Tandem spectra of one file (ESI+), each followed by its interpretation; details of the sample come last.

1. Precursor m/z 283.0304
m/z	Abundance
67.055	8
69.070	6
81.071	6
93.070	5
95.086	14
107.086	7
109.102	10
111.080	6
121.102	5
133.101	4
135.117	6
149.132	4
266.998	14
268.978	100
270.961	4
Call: Small ions: 81.071 C6H9+, 69.070 C5H9+, 67.055 C5H7+. RT = 436 s

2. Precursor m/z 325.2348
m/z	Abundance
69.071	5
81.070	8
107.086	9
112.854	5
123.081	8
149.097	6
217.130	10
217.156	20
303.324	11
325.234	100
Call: Small ions: 123.081 C8H11O+, 107.086 C8H11+, 81.070 C6H9+. RT = 436 s

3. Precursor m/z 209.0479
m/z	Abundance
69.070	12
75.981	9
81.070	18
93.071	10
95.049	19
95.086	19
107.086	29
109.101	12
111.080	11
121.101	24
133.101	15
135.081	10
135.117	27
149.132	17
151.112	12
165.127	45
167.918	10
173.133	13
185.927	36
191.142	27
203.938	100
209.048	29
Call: Reads as inorganic or metal-containing ion. A better scan would help confirm this. Confidence 0.78. RT = 439 s

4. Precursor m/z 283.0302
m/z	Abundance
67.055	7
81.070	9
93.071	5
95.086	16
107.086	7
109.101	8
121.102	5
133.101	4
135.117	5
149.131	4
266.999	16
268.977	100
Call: Small ions: 81.070 C6H9+. RT = 441 s

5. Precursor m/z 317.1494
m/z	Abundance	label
95.086	6	C7H11+
218.214	14
229.133	43	C14H17N2O+
239.082	4	C14H11N2O2+
243.113	5	C14H15N2O2+
257.128	100	C15H17N2O2+
267.077	6
271.146	9
285.122	15
289.155	8	C16H21N2O3+
299.141	7
Call: Ion C17H21N2O4+, likely [M+H]+ of C17H20N2O4; structure open. A better scan would help confirm this. Confidence 0.78. RT = 444 s

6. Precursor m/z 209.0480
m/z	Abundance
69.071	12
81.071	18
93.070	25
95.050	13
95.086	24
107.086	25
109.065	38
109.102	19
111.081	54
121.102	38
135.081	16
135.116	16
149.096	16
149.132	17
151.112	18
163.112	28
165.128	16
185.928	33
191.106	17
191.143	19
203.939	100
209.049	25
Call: Reads as inorganic or metal-containing ion. A better scan would help confirm this. Confidence 0.78. RT = 445 s

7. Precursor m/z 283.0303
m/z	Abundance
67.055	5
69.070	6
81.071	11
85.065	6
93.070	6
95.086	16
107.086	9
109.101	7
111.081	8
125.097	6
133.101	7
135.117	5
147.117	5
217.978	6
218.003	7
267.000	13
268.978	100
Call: Small ions: 81.071 C6H9+, 69.070 C5H9+. RT = 447 s

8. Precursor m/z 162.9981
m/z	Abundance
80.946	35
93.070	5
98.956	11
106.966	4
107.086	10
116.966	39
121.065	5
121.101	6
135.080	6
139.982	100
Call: Reads as inorganic or metal-containing ion. Confidence 0.80. RT = 449 s

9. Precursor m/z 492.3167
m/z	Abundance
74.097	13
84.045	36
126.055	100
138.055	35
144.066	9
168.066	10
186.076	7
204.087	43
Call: Formula candidates: C24H46NO9+ 0.89. Assuming C24H46NO9+: peaks explained: 204.087 C8H14NO5+, 186.076 C8H12NO4+, 168.066 C8H10NO3+. RT = 449 s

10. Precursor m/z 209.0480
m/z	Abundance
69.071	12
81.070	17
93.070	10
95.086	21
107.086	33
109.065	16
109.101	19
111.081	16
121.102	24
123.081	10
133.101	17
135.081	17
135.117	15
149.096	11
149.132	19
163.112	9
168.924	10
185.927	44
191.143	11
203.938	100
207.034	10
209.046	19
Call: Reads as inorganic or metal-containing ion. A better scan would help confirm this. Confidence 0.78. RT = 451 s

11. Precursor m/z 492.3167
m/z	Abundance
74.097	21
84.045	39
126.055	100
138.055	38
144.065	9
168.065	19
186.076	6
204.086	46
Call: Small ions: 168.065 C8H10NO3+, 138.055 C7H8NO2+, 126.055 C6H8NO2+, 84.045 C4H6NO+, 74.097 C4H12N+. RT = 455 s

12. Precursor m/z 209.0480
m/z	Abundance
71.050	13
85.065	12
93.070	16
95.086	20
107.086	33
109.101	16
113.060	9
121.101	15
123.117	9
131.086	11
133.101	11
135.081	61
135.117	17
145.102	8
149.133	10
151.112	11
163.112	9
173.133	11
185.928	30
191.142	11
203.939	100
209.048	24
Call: Reads as inorganic or metal-containing ion. A better scan would help confirm this. Confidence 0.78. RT = 457 s

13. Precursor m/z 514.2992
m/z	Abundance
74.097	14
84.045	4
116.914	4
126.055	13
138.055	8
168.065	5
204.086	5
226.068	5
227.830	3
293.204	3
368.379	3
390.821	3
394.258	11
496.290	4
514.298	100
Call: Precursor loses H2O to 496.290. Small ions: 84.045 C4H6NO+, 74.097 C4H12N+. RT = 457 s

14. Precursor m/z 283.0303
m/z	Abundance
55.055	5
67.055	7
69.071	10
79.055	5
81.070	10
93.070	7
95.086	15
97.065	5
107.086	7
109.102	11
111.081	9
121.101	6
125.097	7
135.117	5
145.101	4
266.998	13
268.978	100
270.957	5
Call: Reads as inorganic or metal-containing ion. A better scan would help confirm this. Confidence 0.78. RT = 458 s

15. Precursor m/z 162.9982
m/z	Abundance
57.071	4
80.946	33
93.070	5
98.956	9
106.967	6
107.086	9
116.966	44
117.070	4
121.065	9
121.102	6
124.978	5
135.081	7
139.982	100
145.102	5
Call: Reads as inorganic or metal-containing ion. Confidence 0.80. RT = 458 s

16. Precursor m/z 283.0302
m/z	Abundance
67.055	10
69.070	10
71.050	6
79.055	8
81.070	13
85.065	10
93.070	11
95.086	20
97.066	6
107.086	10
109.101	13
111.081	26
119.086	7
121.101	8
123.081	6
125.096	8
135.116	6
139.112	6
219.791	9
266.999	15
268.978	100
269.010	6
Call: Small ions: 81.070 C6H9+, 79.055 C6H7+, 71.050 C4H7O+, 69.070 C5H9+, 67.055 C5H7+. RT = 463 s

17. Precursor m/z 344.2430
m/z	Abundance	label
57.034	6	C3H5O+
67.055	8	C5H7+
69.071	6	C5H9+
74.097	100	C4H12N+
79.055	11	C6H7+
81.070	11	C6H9+
93.070	12	C7H9+
95.086	14	C7H11+
107.086	14	C8H11+
117.070	7	C9H9+
121.101	15	C9H13+
123.081	7	C8H11O+
125.096	10	C8H13O+
133.101	8	C10H13+
135.080	9	C9H11O+
153.091	22	C9H13O2+
175.112	12	C12H15O+
219.904	20
303.329	6
Call: Best ion formula, uncertain: C18H34NO5+. Confidence 0.85. RT = 466 s

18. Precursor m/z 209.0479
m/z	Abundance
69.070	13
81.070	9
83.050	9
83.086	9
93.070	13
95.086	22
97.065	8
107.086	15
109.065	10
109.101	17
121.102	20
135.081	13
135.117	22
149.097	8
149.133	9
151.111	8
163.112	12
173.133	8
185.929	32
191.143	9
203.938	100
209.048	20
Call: Reads as inorganic or metal-containing ion. A better scan would help confirm this. Confidence 0.78. RT = 467 s

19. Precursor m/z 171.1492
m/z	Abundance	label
55.055	13	C4H7+
72.045	86	C3H6NO+
83.086	24	C6H11+
89.071	100	C3H9N2O+
148.977	5
171.149	98	C9H19N2O+ (precursor)
Call: Ion C9H19N2O+, likely [M+H]+ of C9H18N2O; structure open. Confidence 0.89. RT = 467 s.
Structure candidates for C9H18N2O [M+H]+, most likely first: 3-Cyclohexyl-1,1-dimethylurea, CN(C)C(=O)NC1CCCCC1, p=28% | none of these, p=72%

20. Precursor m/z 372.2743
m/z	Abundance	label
57.071	10	C4H9+
73.047	17
74.097	100	C4H12N+
91.058	29
92.057	9
94.933	5
224.286	6
286.009	14
Call: Best ion formula, uncertain: C20H38NO5+. Confidence 0.60. RT = 468 s

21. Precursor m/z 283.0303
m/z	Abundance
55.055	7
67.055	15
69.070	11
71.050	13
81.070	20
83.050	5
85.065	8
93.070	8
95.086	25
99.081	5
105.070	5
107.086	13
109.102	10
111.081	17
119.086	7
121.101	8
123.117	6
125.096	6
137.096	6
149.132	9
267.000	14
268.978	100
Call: Small ions: 81.070 C6H9+, 69.070 C5H9+, 67.055 C5H7+. RT = 469 s

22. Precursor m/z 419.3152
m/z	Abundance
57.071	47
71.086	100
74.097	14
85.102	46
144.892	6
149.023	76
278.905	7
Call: Small ions: 149.023 C8H5O3+, 85.102 C6H13+, 74.097 C4H12N+. RT = 471 s

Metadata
Source: Tolypothrix tenuis SAG 94.79
Instrument: Q Exactive HF
Study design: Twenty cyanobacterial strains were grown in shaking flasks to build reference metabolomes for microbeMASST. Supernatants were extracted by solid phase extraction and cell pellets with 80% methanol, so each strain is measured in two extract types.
Setting: shaking flask culture
Material: culture supernatant
Extract: solid phase extraction
Dataset: Non-targeted metabolomics with extracts of 20 cyanobacterial strains - contribution to microbeMASST
